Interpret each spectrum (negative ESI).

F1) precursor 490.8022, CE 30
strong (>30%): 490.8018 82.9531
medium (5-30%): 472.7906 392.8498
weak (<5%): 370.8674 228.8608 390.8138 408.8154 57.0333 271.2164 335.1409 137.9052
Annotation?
Reads as inorganic or metal-containing ion. Retention 936 s.

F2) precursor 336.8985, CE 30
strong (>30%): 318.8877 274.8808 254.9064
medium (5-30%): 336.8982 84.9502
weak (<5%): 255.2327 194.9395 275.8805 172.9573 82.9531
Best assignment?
Reads as inorganic or metal-containing ion. Retention 936 s.

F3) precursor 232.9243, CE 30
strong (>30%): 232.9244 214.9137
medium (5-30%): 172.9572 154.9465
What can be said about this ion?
Reads as inorganic or metal-containing ion. Retention 937 s.

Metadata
Species: Mus musculus
Mass spectrometer: Thermo Q Exactive HF-X Orbitrap
Preparation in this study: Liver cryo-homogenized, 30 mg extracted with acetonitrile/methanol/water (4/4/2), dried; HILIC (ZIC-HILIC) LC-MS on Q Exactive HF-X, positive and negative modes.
Treatment: fasting 18 h
Material: Liver
Genotype: hepatic Pptc7 knockout
Extract: acetonitrile/methanol/water 4/4/2
Method: HILIC negative mode
Title: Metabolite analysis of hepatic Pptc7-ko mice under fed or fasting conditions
